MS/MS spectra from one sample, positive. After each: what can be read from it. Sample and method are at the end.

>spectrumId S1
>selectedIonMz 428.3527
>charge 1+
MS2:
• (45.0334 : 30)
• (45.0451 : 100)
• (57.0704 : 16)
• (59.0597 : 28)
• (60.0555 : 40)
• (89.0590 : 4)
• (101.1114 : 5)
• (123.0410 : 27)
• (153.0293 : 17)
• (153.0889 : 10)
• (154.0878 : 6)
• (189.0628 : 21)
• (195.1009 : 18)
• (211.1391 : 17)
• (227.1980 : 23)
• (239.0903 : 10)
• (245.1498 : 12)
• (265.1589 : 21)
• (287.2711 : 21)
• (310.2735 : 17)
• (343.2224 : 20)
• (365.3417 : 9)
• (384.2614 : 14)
Fragments with one fitting formula: 59.0597 C2H7N2+, 57.0704 C4H9+, 45.0334 C2H5O+. No formula scored well. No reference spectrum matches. RT = 6340 s

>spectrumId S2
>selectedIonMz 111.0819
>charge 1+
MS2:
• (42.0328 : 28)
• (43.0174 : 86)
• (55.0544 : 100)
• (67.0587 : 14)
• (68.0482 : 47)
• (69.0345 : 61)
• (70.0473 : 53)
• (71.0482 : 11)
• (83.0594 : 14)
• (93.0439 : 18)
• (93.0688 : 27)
Neutral losses: C3H6 to 69.0345. Fragments with one fitting formula: 69.0345 C4H5O+, 55.0544 C4H7+, 43.0174 C2H3O+. No formula scored well. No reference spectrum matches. RT = 6259 s

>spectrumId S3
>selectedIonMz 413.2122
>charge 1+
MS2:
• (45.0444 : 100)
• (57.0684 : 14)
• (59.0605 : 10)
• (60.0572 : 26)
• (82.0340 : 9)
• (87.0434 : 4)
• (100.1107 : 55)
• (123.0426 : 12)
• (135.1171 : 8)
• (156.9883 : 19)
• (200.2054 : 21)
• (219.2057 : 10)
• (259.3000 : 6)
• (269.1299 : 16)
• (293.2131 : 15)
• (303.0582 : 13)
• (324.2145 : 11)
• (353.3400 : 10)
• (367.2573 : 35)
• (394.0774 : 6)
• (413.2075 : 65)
Fragments with one fitting formula: 135.1171 C10H15+, 59.0605 C2H7N2+. No formula scored well. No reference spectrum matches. RT = 6366 s

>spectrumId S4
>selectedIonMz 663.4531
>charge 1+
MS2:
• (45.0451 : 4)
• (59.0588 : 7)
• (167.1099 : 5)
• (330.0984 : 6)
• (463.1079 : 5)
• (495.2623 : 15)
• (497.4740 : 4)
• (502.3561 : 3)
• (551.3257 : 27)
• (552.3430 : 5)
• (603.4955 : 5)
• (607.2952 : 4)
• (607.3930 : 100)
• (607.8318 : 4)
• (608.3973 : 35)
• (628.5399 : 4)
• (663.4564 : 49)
Tentatively Tris(2,4-di-tert-butylphenyl)phosphate, CC(C)(C)c1ccc(OP(=O)(Oc2ccc(C(C)(C)C)cc2C(C)(C)C)Oc2ccc(C(C)(C)C)cc2C(C)(C)C)c(C(C)(C)C)c1 or a related isomer (C42H63O4P, [M+H]+). Confidence 0.64. RT = 6368 s.
Structure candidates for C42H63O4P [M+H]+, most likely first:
- 18% Tris(2,4-di-tert-butylphenyl)phosphate, CC(C)(C)c1ccc(OP(=O)(Oc2ccc(C(C)(C)C)cc2C(C)(C)C)Oc2ccc(C(C)(C)C)cc2C(C)(C)C)c(C(C)(C)C)c1
- 9% tris(3,5-ditert-butylphenyl) phosphate, CC(C)(C)c1cc(OP(=O)(Oc2cc(C(C)(C)C)cc(C(C)(C)C)c2)Oc2cc(C(C)(C)C)cc(C(C)(C)C)c2)cc(C(C)(C)C)c1
- 5% tris(3,4-ditert-butylphenyl) phosphate, CC(C)(C)c1ccc(OP(=O)(Oc2ccc(C(C)(C)C)c(C(C)(C)C)c2)Oc2ccc(C(C)(C)C)c(C(C)(C)C)c2)cc1C(C)(C)C
- 5% tris(2,5-ditert-butylphenyl) phosphate, CC(C)(C)c1ccc(C(C)(C)C)c(OP(=O)(Oc2cc(C(C)(C)C)ccc2C(C)(C)C)Oc2cc(C(C)(C)C)ccc2C(C)(C)C)c1
- 5% tris(2,3-ditert-butylphenyl) phosphate, CC(C)(C)c1cccc(OP(=O)(Oc2cccc(C(C)(C)C)c2C(C)(C)C)Oc2cccc(C(C)(C)C)c2C(C)(C)C)c1C(C)(C)C
- 58% none of these
Peak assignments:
- 663.4564 C42H64O4P+ precursor
- 607.3930 C38H56O4P+ (loss of C4H8)
- 551.3257 C34H48O4P+ (loss of C8H16)
- 495.2623 C30H40O4P+ (loss of C12H24)

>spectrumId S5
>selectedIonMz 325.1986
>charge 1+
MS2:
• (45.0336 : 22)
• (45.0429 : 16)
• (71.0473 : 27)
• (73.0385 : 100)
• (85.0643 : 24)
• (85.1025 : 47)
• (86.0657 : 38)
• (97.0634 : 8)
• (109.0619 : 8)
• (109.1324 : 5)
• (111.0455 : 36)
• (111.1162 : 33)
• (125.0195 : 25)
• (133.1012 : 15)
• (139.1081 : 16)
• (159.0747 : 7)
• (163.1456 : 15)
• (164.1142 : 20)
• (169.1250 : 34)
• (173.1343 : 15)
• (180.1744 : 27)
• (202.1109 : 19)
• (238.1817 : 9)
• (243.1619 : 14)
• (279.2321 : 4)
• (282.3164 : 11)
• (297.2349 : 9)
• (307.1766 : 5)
Neutral losses: C6H10O5 to 163.1456. Fragments with one fitting formula: 133.1012 C10H13+, 111.1162 C8H15+, 73.0385 C2H5N2O+, 45.0336 C2H5O+. No formula scored well. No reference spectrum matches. RT = 6338 s

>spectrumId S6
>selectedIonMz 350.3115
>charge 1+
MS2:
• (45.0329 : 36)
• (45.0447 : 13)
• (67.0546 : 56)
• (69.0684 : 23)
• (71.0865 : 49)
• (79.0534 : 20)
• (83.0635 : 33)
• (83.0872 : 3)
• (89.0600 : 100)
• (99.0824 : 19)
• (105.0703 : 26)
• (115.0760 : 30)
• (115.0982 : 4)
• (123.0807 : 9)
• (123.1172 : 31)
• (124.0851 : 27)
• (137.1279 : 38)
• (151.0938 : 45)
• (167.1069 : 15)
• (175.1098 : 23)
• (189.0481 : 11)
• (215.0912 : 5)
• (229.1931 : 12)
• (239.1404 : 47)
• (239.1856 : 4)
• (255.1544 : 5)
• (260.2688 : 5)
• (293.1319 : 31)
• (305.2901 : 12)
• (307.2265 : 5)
Neutral losses: CH3NO to 305.2901. Fragments with one fitting formula: 123.1172 C9H15+, 115.0760 C6H11O2+, 105.0703 C8H9+, 89.0600 C4H9O2+, 71.0865 C5H11+, 67.0546 C5H7+, 45.0329 C2H5O+. No formula scored well. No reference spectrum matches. RT = 6328 s

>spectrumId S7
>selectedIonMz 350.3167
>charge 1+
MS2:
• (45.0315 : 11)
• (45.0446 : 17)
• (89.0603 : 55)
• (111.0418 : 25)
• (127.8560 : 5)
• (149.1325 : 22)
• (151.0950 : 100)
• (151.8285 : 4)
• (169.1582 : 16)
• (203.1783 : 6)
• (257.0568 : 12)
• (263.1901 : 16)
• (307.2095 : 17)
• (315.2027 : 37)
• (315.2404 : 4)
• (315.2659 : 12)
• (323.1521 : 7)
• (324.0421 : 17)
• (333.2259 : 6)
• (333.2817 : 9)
Fragments with one fitting formula: 149.1325 C11H17+, 89.0603 C4H9O2+. No formula scored well. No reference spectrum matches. RT = 6472 s

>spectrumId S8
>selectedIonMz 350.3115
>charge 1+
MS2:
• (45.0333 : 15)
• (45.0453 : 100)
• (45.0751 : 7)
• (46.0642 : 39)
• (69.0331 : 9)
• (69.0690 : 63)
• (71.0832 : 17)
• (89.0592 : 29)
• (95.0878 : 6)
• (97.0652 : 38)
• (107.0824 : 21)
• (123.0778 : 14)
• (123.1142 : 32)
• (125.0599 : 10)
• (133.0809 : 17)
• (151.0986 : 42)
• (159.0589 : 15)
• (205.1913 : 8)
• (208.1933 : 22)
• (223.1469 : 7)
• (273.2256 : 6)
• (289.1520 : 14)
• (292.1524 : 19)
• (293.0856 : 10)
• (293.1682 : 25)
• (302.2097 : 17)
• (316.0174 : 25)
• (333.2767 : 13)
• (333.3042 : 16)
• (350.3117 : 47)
Fragments with one fitting formula: 97.0652 C6H9O+, 89.0592 C4H9O2+, 69.0690 C5H9+, 46.0642 C2H8N+, 45.0333 C2H5O+. No formula scored well. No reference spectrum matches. RT = 6435 s

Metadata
Species: Homo sapiens
MS platform: 6545 Q-TOF LC/MS
Dose: 10 uL injection
Project: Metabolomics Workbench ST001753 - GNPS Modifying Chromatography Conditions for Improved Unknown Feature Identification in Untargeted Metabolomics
Keywords: GNPS
Accession: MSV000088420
